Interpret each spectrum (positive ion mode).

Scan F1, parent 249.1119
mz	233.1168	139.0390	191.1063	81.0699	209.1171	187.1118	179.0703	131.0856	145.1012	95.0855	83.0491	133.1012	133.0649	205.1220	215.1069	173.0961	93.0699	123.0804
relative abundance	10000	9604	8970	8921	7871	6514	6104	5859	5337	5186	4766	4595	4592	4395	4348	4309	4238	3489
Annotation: Neutral losses: CO2 to 205.1220. Composition C14H17O4+; not identified further. (p = 0.93). RT 199 s.

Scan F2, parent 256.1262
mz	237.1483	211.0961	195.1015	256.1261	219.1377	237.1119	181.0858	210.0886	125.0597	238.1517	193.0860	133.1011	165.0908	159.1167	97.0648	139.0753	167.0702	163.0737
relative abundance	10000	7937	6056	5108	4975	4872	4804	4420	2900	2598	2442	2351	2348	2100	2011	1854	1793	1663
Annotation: Ion C13H19O5+, likely [M+H]+ of C13H18O5; structure open. What was isolated is the M+1 isotope of that ion. (p = 0.80). RT 200 s.

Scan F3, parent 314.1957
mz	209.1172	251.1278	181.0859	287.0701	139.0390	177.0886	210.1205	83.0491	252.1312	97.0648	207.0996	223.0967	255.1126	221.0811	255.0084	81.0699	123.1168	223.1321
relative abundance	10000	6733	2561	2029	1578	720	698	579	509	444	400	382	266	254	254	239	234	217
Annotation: Fragment formulas: 251.1278 C14H19O4+, 209.1172 C12H17O3+, 181.0859 C10H13O3+, 139.0390 C7H7O3+, 97.0648 C6H9O+, 83.0491 C5H7O+. Ion C16H28NO5+, likely [M+NH4]+ of C16H24O5; structure open. (p = 0.81). RT 202 s.

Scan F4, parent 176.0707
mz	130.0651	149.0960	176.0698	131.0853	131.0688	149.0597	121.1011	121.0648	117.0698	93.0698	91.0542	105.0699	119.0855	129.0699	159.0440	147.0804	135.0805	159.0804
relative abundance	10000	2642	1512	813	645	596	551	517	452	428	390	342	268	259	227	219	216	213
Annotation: Neutral losses: CH2O2 to 130.0651. Main product ions: 149.0597 C9H9O2+, 130.0651 C9H8N+. Likely Indole-3-acetic acid, O=C(O)Cc1c[nH]c2ccccc12 (C10H9NO2, [M+H]+). Likely class: Indoles and derivatives. (p = 0.72). RT 202 s.
Possible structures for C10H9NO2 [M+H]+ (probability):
Indole-3-acetic acid, O=C(O)Cc1c[nH]c2ccccc12, p=72%
something else, p=28%

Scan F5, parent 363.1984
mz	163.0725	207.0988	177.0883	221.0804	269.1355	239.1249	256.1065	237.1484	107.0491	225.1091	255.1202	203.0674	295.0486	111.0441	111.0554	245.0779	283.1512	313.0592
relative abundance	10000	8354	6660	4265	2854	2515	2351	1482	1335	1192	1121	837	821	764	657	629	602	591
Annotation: Ion C13H27N6O6+, likely [M+H]+ of C13H26N6O6; structure open. Likely class: Organonitrogen compounds. (p = 0.89). RT 203 s.
Possible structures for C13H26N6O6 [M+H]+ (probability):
COCN(CO)c1nc(N(CO)COC)nc(N(COC)COC)n1, p=46%
COCN(COC)c1nc(N(CO)CO)nc(N(COC)COC)n1, p=23%
something else, p=31%

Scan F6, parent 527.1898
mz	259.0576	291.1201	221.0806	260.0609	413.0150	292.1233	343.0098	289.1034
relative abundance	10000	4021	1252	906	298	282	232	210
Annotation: Tentative composition C26H32NaO10+. (p = 0.66). RT 204 s.

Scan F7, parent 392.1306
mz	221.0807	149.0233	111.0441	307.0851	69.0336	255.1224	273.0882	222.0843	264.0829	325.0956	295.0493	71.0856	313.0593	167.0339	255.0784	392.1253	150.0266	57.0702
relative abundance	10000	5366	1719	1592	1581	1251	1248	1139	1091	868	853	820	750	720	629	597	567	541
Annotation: Fragments with one fitting formula: 111.0441 C6H7O2+, 71.0856 C5H11+, 69.0336 C4H5O+. No confident formula. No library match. RT 204 s.

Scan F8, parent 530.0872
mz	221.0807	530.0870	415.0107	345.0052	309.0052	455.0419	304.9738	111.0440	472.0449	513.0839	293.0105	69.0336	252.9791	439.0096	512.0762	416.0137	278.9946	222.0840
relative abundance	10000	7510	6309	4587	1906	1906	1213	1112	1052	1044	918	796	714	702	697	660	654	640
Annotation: Fragments with one fitting formula: 111.0440 C6H7O2+, 69.0336 C4H5O+. Ranked ion formulas (unconfirmed): C17H19F3N3O13+ (100% of fragment height). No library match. RT 205 s.

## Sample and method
Organism or sample type: Alternaria
Instrument: Q Exactive
Preparation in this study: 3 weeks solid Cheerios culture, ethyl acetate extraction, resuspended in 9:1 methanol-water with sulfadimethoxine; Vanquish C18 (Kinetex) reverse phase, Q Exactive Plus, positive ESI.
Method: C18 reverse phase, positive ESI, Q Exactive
Material: fungal culture extract
Time: 3 weeks
Extract: ethyl acetate
Title: Chemical and Genetic Fungal Diversity
